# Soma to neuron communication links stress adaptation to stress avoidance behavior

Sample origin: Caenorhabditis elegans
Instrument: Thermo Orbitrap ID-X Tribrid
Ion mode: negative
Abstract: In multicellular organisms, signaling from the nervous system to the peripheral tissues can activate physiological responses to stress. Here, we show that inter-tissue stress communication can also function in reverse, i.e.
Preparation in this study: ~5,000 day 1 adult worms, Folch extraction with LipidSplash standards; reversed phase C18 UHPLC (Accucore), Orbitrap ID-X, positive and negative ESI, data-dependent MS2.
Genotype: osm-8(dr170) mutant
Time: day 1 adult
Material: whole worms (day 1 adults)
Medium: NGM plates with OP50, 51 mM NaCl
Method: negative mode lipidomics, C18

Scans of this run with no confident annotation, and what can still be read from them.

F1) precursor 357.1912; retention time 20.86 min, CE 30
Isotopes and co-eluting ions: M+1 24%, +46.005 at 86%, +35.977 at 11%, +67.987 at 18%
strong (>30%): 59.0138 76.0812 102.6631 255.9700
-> Ion formula probably C18H29O7-. Some main peaks are unassigned, so the spectrum may be mixed.

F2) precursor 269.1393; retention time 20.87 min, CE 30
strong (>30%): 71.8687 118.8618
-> Ion formula probably C14H21O5-. This scan alone may not settle the call. The spectrum may be mixed.

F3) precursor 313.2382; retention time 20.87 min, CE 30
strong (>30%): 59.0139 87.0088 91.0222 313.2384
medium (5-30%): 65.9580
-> Ion formula probably C18H33O4-. The spectrum may be mixed.

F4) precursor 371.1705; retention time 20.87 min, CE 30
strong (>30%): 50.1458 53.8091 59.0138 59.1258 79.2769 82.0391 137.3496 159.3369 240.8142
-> Ion formula probably C18H27O8-. This scan alone may not settle the call. Some main peaks are unassigned, so the spectrum may be mixed. The spectrum may be mixed.

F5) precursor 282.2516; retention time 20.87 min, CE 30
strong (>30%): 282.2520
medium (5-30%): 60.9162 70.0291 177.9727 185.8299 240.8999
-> Ion formula probably C18H33O2-. The selected precursor is its M+1 isotope peak.

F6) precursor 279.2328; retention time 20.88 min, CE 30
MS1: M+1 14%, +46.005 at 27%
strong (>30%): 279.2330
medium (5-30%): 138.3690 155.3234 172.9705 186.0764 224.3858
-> Composition C18H31O2-; not identified further. This scan alone may not settle the call.

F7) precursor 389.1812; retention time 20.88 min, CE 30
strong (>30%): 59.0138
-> Composition C18H29O9-; not identified further. This scan alone may not settle the call. Confidence 0.94. The spectrum may be mixed.
Fragment ions: 59.0138 C2H3O2-

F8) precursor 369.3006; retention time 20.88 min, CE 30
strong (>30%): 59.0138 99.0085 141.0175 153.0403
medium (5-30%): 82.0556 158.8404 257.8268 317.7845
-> Ion formula probably C22H41O4-. The spectrum may be mixed.

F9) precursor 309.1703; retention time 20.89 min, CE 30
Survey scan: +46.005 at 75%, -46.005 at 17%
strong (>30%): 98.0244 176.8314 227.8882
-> Ion formula probably C17H25O5-. Some main peaks are unassigned, so the spectrum may be mixed.

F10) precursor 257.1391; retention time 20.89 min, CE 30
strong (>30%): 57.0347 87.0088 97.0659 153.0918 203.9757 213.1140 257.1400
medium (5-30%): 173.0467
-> Ion formula probably C13H21O5-. Confidence 0.59. The spectrum may be mixed.
Fragment ions: 257.1400 C13H21O5- precursor; 213.1140 C11H17O4- loss of C2H4O; 153.0918 C9H13O2-; 97.0659 C6H9O-; 87.0088 C3H3O3-; 57.0347 C3H5O-
Ranked candidates for C13H22O5 [M-H]-: 3,7-dihydroxy-4,8-dimethyl-5-oxoundec-10-enoic acid, C=CCC(C)C(O)CC(=O)C(C)C(O)CC(=O)O, p=4%; 7-methyl-4-oxo-6-propan-2-yloxycarbonyloctanoic acid, CC(C)OC(=O)C(CC(=O)CCC(=O)O)C(C)C, p=3%; CC(O)C1OC2(C)CC(=O)CC(C)(C)C2(O)C1O (in silico), p=3%; not listed, p=90%

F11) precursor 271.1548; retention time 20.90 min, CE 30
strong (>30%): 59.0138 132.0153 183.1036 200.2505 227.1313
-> Ion formula probably C14H23O5-. The spectrum may be mixed.

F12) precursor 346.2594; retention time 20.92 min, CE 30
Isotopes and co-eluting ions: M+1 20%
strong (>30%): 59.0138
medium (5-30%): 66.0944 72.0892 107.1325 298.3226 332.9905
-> Ion formula probably C18H36NO5-. Confidence 0.88.
Fragment ions: 59.0138 C2H3O2-

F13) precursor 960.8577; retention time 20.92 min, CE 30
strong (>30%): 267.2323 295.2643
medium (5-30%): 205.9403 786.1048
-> Ion formula probably C60H114NO7-. This scan alone may not settle the call. Confidence 0.71.
Fragment ions: 295.2643 C19H35O2-; 267.2323 C17H31O2-

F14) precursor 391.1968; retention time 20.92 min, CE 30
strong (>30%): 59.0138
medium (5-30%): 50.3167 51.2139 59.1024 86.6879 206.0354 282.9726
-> Ion formula probably C18H31O9-. Confidence 0.72. The spectrum may be mixed.
Fragment ions: 59.0138 C2H3O2-

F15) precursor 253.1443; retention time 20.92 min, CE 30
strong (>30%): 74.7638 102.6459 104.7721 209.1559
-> Composition C14H21O4-; not identified further. This scan alone may not settle the call. The spectrum may be mixed.

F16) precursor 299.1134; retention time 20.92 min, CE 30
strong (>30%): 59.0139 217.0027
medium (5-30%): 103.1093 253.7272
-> Ion formula probably C14H19O7-. This scan alone may not settle the call. The spectrum may be mixed.

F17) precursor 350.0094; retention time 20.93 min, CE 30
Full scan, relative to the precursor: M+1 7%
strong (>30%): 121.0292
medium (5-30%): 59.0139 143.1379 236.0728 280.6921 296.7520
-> No confident formula. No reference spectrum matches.

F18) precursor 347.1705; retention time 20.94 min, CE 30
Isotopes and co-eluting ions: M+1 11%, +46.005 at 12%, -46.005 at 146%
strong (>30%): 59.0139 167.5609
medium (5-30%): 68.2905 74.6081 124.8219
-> Ion formula probably C16H27O8-. This scan alone may not settle the call. Some main peaks are unassigned, so the spectrum may be mixed.

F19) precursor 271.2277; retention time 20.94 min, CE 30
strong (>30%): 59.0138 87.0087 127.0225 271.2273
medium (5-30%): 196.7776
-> Ion formula probably C16H31O3-. Confidence 0.52. The spectrum may be mixed.
Fragment ions: 271.2273 C16H31O3- precursor; 87.0087 C3H3O3-; 59.0138 C2H3O2-

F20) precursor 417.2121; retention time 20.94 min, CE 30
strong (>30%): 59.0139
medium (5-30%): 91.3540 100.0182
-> Ion formula probably C20H33O9-. This scan alone may not settle the call. Confidence 0.76. The spectrum may be mixed.
Fragment ions: 59.0139 C2H3O2-

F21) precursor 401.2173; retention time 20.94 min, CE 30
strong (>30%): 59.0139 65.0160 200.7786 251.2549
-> Ion formula probably C20H33O8-. Some main peaks are unassigned, so the spectrum may be mixed. The spectrum may be mixed.

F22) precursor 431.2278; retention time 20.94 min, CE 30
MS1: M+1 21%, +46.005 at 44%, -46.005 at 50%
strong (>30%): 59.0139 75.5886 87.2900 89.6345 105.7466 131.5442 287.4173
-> Ion formula probably C21H35O9-. This ion alone may not settle the call. Some main peaks are unassigned, so the spectrum may be mixed.

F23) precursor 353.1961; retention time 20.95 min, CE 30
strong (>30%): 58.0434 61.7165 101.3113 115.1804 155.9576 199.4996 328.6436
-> Composition C19H29O6-; not identified further. This scan alone may not settle the call. Some main peaks are unassigned, so the spectrum may be mixed. The spectrum may be mixed.

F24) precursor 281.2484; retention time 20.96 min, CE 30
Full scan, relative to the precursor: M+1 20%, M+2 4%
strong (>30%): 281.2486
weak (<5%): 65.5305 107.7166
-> Ion formula probably C18H33O2-. This scan alone may not settle the call.

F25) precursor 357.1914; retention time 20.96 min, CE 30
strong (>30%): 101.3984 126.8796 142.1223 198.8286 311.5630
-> Ion formula probably C18H29O7-. This scan alone may not settle the call. Some main peaks are unassigned, so the spectrum may be mixed. The spectrum may be mixed.

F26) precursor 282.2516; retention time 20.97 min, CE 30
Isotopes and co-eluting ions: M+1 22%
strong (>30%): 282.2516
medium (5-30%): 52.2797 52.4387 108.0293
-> Ion formula probably C18H33O2-. The selected precursor is its M+1 isotope peak.

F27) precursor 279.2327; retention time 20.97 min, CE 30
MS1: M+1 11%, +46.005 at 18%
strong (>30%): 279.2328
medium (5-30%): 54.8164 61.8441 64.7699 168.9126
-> Composition C18H31O2-; not identified further. This scan alone may not settle the call.

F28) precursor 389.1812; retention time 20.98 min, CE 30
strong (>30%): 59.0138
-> Composition C18H29O9-; not identified further. This scan alone may not settle the call. Confidence 0.97. The spectrum may be mixed.
Fragment ions: 59.0138 C2H3O2-

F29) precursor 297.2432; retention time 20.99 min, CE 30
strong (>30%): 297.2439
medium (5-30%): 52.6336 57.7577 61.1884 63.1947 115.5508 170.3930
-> Composition C18H33O3-; not identified further. This scan alone may not settle the call. The spectrum may be mixed.

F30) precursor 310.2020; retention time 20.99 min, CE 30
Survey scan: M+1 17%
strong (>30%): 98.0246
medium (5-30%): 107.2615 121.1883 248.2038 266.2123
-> Ion formula probably C17H28NO4-. This scan alone may not settle the call. Confidence 0.89.
Fragment ions: 266.2123 C16H28NO2- loss of CO2; 98.0246 C4H4NO2-
